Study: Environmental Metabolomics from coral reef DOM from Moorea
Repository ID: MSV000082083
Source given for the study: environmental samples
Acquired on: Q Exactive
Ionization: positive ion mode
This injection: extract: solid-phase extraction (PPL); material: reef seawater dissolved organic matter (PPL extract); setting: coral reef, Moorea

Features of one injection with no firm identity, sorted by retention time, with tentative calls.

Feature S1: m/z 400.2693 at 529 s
207.1018:100 "C12H15O3+"; 313.1644:31 "C16H25O6+ loss of C5H13N"; 121.0649:21 "C8H9O+"; 87.0442:19 "C4H7O2+"; 177.1276:16 "C12H17O+"; 400.2705:14 "C21H38NO6+ precursor"; 263.1640:12; 292.1992:5; 274.1888:4; 163.0757:4; 81.0700:3; 133.0861:3
-> [M+NH4]+ of C21H34O6; best candidate, uncertain: COCCOCCOCCOC(=O)CCc1cc(C)c(O)c(C(C)(C)C)c1. (p = 0.53).
Possible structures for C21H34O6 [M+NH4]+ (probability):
- COCCOCCOCCOC(=O)CCc1cc(C)c(O)c(C(C)(C)C)c1 0.53
- not listed 0.47

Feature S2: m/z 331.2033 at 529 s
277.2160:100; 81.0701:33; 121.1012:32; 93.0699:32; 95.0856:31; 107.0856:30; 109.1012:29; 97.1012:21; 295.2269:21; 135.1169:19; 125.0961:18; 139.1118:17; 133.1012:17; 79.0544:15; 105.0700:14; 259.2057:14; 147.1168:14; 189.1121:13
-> Losses from the precursor: HCl to 295.2269. Small ions: 147.1168 C11H15+, 139.1118 C9H15O+, 135.1169 C10H15+, 133.1012 C10H13+, 125.0961 C8H13O+, 121.1012 C9H13+, 109.1012 C8H13+, 107.0856 C8H11+, 105.0700 C8H9+, 97.1012 C7H13+, 95.0856 C7H11+, 93.0699 C7H9+, 81.0701 C6H9+, 79.0544 C6H7+.

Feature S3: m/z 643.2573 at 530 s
643.2546:100 "C28H44NaO15+ precursor"; 281.0995:46 "C12H18NaO6+"; 367.1366:28 "C16H24NaO8+"; 195.0631:28 "C8H12NaO4+"; 453.1723:13 "C20H30NaO10+"; 385.1484:12; 299.1100:11 "C12H20NaO7+"; 471.1850:9; 539.2070:9; 500.4833:8; 213.0740:7 "C8H14NaO5+"; 518.4925:7; 242.9793:7; 557.2189:5 "C24H38NaO13+ loss of C4H6O2"; 262.2514:4; 280.2630:2; 95.0856:2; 93.0699:2
-> [M+Na]+ of C28H44O15; best candidate, uncertain: CC(O)CC(=O)OC(C)CC(=O)OC(C)CC(=O)OC(C)CC(=O)OC(C)CC(=O)OC(C)CC(=O)OC(C)CC(=O)O. Class: Carboxylic acids and derivatives. (p = 0.52).
Possible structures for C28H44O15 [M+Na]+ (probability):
- CC(O)CC(=O)OC(C)CC(=O)OC(C)CC(=O)OC(C)CC(=O)OC(C)CC(=O)OC(C)CC(=O)OC(C)CC(=O)O 0.52
- not listed 0.48

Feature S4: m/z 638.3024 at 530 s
155.0704:100 "C8H11O3+"; 87.0441:25 "C4H7O2+"; 259.1172:20 "C12H19O6+"; 173.0808:16 "C8H13O4+"; 241.1063:14 "C12H17O5+"; 345.1547:14 "C16H25O8+"; 164.1072:7 "C10H14NO+"; 191.0919:7 "C8H15O5+"; 277.1288:5 "C12H21O7+"
-> [M+NH4]+ of C28H44O15, probably CC(O)CC(=O)OC(C)CC(=O)OC(C)CC(=O)OC(C)CC(=O)OC(C)CC(=O)OC(C)CC(=O)OC(C)CC(=O)O. Class: Carboxylic acids and derivatives. (p = 0.73).
Possible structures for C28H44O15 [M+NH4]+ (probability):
- CC(O)CC(=O)OC(C)CC(=O)OC(C)CC(=O)OC(C)CC(=O)OC(C)CC(=O)OC(C)CC(=O)OC(C)CC(=O)O 0.73
- not listed 0.27

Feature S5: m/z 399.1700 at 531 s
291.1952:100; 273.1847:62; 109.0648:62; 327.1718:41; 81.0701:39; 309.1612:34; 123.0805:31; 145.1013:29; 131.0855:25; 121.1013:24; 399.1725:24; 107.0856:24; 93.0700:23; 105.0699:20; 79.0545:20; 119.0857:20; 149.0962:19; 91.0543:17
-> Small ions: 149.0962 C10H13O+, 145.1013 C11H13+, 131.0855 C10H11+, 123.0805 C8H11O+, 121.1013 C9H13+, 119.0857 C9H11+, 109.0648 C7H9O+, 107.0856 C8H11+, 105.0699 C8H9+, 93.0700 C7H9+, 91.0543 C7H7+, 81.0701 C6H9+, 79.0545 C6H7+.

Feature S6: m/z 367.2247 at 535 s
277.2162:100 "C18H29O2+ loss of H7ClO3"; 113.0962:27 "C7H13O+"; 165.1276:26 "C11H17O+"; 85.1013:24 "C6H13+"; 313.1928:19 "C18H30ClO2+ loss of 3 H2O"; 95.0856:18 "C7H11+"; 121.1012:17 "C9H13+"; 151.1120:16 "C10H15O+"; 99.0805:16 "C6H11O+"; 93.0700:15 "C7H9+"; 163.1120:14 "C11H15O+"; 81.0701:14 "C6H9+"; 202.1156:13; 147.1170:13 "C11H15+"; 107.0857:13 "C8H11+"; 259.2058:12 "C18H27O+"; 161.1327:12 "C12H17+"; 331.2032:11 "C18H32ClO3+ loss of 2 H2O"
-> Tentative composition C18H36ClO5+. (p = 0.61)

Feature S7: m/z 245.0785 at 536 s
245.0786:100 "C12H14NaO4+ precursor"; 174.1045:8; 185.1330:6; 111.0441:5 "C6H7O2+"; 157.1013:5; 227.1434:5; 185.0964:4; 149.0236:4 "C8H5O3+ loss of C4H9NaO"; 171.1169:4; 143.0856:4 "C11H11+"; 189.0915:4; 199.1479:3; 159.1171:3; 83.0857:3 "C6H11+"; 93.0699:3 "C7H9+"; 105.0700:3 "C8H9+"; 227.1075:3; 81.0700:3 "C6H9+"
-> Tentative composition C12H14NaO4+. (p = 0.85)

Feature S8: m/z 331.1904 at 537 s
331.1900:100 "C20H27O4+ precursor"; 197.0267:51; 161.0712:42; 149.0598:41 "C9H9O2+"; 313.1794:39 "C20H25O3+ loss of H2O"; 109.1013:34 "C8H13+"; 105.0700:30 "C8H9+"; 79.0544:29 "C6H7+"; 111.1169:26 "C8H15+"; 159.0808:25 "C11H11O+"; 81.0700:24 "C6H9+"; 121.1014:22 "C9H13+"; 151.0753:22 "C9H11O2+"; 95.0856:21 "C7H11+"; 107.0856:20 "C8H11+"; 185.0965:18 "C13H13O+"; 285.1849:17 "C19H25O2+ loss of CH2O2"; 295.2272:16
-> Ion formula C20H27O4+; adduct and structure open. (p = 1.00)

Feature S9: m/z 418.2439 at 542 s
291.1953:100 "C18H27O3+"; 373.1862:68 "C18H29O8+ loss of C2H7N"; 187.0968:46 "C9H15O4+"; 88.0759:42 "C4H10NO+"; 273.1851:38 "C18H25O2+"; 109.0650:31 "C7H9O+"; 337.2018:27 "C19H29O5+ loss of CH7NO3"; 81.0701:25 "C6H9+"; 107.0856:25 "C8H11+"; 93.0701:22 "C7H9+"; 121.1011:21 "C9H13+"; 123.0805:21 "C8H11O+"; 329.1711:20; 131.0856:20 "C10H11+"; 119.0852:19 "C9H11+"; 365.1455:19; 95.0856:19 "C7H11+"; 133.1015:18 "C10H13+"
-> Tentative composition C20H36NO8+. (p = 0.56)

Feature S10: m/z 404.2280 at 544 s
373.1868:100 "C18H29O8+ loss of CH5N"; 187.0967:90 "C9H15O4+"; 111.0440:44 "C6H7O2+"; 129.0547:36 "C6H9O3+"; 149.0963:34 "C10H13O+"; 167.1068:33 "C10H15O2+"; 107.0856:32 "C8H11+"; 121.1013:29 "C9H13+"; 95.0857:26 "C7H11+"; 369.2069:24; 93.0700:22 "C7H9+"; 109.0650:20 "C7H9O+"; 109.1013:19 "C8H13+"; 83.0493:13 "C5H7O+"; 227.1287:13 "C12H19O4+"; 133.1014:12 "C10H13+"; 105.0700:12 "C8H9+"; 95.0491:11 "C6H7O+"
-> Tentative composition C19H34NO8+. (p = 0.75)

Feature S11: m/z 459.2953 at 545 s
295.2267:100 "C18H31O3+"; 113.0962:89 "C7H13O+"; 277.2163:65 "C18H29O2+"; 85.1014:57 "C6H13+"; 313.2372:48 "C18H33O4+"; 165.1277:32 "C11H17O+"; 121.1012:29 "C9H13+"; 185.1175:26 "C10H17O3+"; 95.0857:26 "C7H11+"; 147.1169:21 "C11H15+"; 139.1119:21 "C9H15O+"; 81.0702:18 "C6H9+"; 149.0962:18 "C10H13O+"; 167.1068:17 "C10H15O2+"; 183.1382:15 "C11H19O2+"; 119.0856:12 "C9H11+"; 155.1066:12 "C9H15O2+"; 93.0700:12 "C7H9+"
-> Tentative composition C24H43O8+. Another ion of the same compound would help confirm this. (p = 0.61)

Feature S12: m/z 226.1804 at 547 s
226.1806:100 "C13H24NO2+ precursor"; 180.1749:68 "C12H22N+ loss of CH2O2"; 162.0075:54; 84.9599:37; 163.1484:32 "C12H19+ loss of CH5NO2"; 83.0857:27 "C6H11+"; 81.0701:26 "C6H9+"; 143.9968:20; 121.1014:20 "C9H13+"; 107.0857:17 "C8H11+"; 95.0856:16 "C7H11+"; 185.1011:15; 173.1328:13 "C13H17+ loss of 2 H2O + NH3"; 91.0542:13 "C7H7+"; 93.0699:13 "C7H9+"; 97.1012:12 "C7H13+"; 181.1588:10 "C12H21O+ loss of CH3NO"; 180.0177:9
-> Tentative composition C13H24NO2+. (p = 0.80)

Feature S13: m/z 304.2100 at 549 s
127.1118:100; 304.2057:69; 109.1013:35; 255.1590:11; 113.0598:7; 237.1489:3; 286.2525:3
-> Small ions: 127.1118 C8H15O+, 113.0598 C6H9O2+, 109.1013 C8H13+.

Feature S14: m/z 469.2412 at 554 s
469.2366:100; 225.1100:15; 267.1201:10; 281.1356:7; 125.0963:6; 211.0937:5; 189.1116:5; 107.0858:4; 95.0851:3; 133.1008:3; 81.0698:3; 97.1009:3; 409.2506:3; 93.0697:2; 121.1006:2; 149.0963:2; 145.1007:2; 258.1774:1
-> Small ions: 149.0963 C10H13O+, 133.1008 C10H13+, 125.0963 C8H13O+, 107.0858 C8H11+, 97.1009 C7H13+, 95.0851 C7H11+, 93.0697 C7H9+, 81.0698 C6H9+.

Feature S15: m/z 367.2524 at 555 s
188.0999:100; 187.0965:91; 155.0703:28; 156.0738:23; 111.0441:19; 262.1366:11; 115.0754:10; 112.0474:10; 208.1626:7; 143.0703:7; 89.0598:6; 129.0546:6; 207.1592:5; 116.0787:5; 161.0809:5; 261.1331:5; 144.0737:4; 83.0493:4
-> C17H36NO7+; most likely C17H32O7 as [M+NH4]+. No structure assigned. The selected precursor is its M+1 isotope peak. (p = 0.73)

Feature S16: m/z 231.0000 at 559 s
172.9557:100 "C7H3Cl2O+ loss of C3H6O"; 230.9975:99 "C10H9Cl2O2+ precursor"; 85.0285:84 "C4H5O2+"; 213.1276:6; 171.1167:4; 170.9767:3
-> C10H9Cl2O2+; most likely C10H8Cl2O2 as [M+H]+. No structure assigned. (p = 0.78).
Possible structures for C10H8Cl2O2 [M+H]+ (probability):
- 1-(2,4-dichlorophenyl)butane-1,3-dione, CC(=O)CC(=O)c1ccc(Cl)cc1Cl 0.06
- 1-(2,6-dichlorophenyl)butane-1,3-dione, CC(=O)CC(=O)c1c(Cl)cccc1Cl 0.05
- not listed 0.89

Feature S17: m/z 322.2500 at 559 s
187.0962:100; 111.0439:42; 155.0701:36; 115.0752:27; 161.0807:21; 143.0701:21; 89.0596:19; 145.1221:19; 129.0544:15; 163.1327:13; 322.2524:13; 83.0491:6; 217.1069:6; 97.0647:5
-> Small ions: 145.1221 C8H17O2+, 115.0752 C6H11O2+, 111.0439 C6H7O2+, 89.0596 C4H9O2+, 83.0491 C5H7O+.

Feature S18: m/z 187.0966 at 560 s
155.0704:100 "C8H11O3+ loss of CH4O"; 187.0966:66 "C9H15O4+ precursor"; 111.0441:30 "C6H7O2+ loss of C3H8O2"; 129.0547:16 "C6H9O3+ loss of C3H6O"; 83.0493:14 "C5H7O+"; 99.0805:9 "C6H11O+ loss of C3H4O3"; 101.0598:8 "C5H9O2+ loss of C4H6O2"; 127.0755:8 "C7H11O2+ loss of C2H4O2"; 115.0754:8 "C6H11O2+ loss of C3H4O2"; 88.0217:8; 103.0390:6 "C4H7O3+ loss of C5H8O"; 89.0235:6 "C3H5O3+ loss of C6H10O"; 83.0857:3
-> C9H15O4+; most likely C9H14O4 as [M+H]+. No structure assigned. (p = 0.75)

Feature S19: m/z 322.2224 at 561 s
187.0966:100; 111.0441:35 "C6H7O2+"; 155.0703:29 "C8H11O3+"; 143.0703:22 "C7H11O3+"; 115.0754:21 "C6H11O2+"; 161.0810:20 "C7H13O4+"; 145.1223:19 "C8H17O2+"; 89.0598:16 "C4H9O2+"; 163.1330:13 "C8H19O3+"; 129.0547:10 "C6H9O3+"; 217.1072:6; 83.0493:5 "C5H7O+"; 255.1590:4; 97.0648:4; 305.1973:3
-> Ion formula C15H32NO6+; adduct and structure open. (p = 1.00)

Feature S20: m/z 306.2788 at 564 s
306.2791:100 "C20H36NO+ precursor"; 85.1013:19 "C6H13+"; 180.1383:14 "C11H18NO+"; 161.0809:13; 143.0703:7; 135.0805:6 "C9H11O+"; 111.0441:5; 219.1746:5 "C15H23O+ loss of C5H13N"; 261.2214:5 "C18H29O+ loss of C2H7N"; 115.0754:4; 115.0390:3; 111.1168:3 "C8H15+"; 129.0547:2; 127.1482:2 "C9H19+"; 177.1275:2 "C12H17O+"; 265.1622:2; 289.1784:1; 129.0911:1
-> Tentative composition C20H36NO+. (p = 0.72)

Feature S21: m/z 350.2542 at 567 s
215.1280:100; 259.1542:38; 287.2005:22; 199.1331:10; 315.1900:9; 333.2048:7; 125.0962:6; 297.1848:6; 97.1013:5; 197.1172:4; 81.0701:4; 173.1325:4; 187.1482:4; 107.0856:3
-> Ion formula C17H36NO6+; adduct and structure open. Much of the strong signal is not assigned to this ion.

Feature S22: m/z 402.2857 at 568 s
286.2013:100 "C15H28NO4+"; 402.2855:31 "C21H40NO6+ precursor"; 172.1334:10 "C9H18NO2+"; 230.1390:10 "C11H20NO4+"
-> [M+H]+ of C21H39NO6; best candidate, uncertain: butyl 3-[bis(3-butoxy-3-oxopropyl)amino]propanoate, CCCCOC(=O)CCN(CCC(=O)OCCCC)CCC(=O)OCCCC. (p = 0.54).
Possible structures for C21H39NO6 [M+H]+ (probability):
- butyl 3-[bis(3-butoxy-3-oxopropyl)amino]propanoate, CCCCOC(=O)CCN(CCC(=O)OCCCC)CCC(=O)OCCCC 0.54
- CC(C)COC(=O)CCN(CCC(=O)OCC(C)C)CCC(=O)OCC(C)C 0.09
- not listed 0.37

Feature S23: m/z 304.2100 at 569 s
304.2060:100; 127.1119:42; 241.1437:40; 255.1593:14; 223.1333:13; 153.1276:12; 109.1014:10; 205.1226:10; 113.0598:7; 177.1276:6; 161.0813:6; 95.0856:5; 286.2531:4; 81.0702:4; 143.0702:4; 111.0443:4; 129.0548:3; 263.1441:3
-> Small ions: 143.0702 C7H11O3+, 113.0598 C6H9O2+, 109.1014 C8H13+, 95.0856 C7H11+, 81.0702 C6H9+.

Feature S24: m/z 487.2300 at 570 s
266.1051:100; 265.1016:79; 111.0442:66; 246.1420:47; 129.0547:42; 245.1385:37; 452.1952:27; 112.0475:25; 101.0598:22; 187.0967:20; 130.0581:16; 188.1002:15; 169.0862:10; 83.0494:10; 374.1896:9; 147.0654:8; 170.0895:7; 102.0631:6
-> Small ions: 169.0862 C9H13O3+, 147.0654 C6H11O4+, 129.0547 C6H9O3+, 111.0442 C6H7O2+, 101.0598 C5H9O2+, 83.0494 C5H7O+.

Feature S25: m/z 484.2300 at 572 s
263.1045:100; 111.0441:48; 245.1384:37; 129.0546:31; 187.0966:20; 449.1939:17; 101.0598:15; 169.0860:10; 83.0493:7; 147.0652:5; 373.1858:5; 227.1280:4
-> Losses from the precursor: H2O + NH3 to 449.1939. Small ions: 147.0652 C6H11O4+, 129.0546 C6H9O3+, 111.0441 C6H7O2+, 101.0598 C5H9O2+, 83.0493 C5H7O+. Formula candidates: C20H39NO10P+ 0.18.
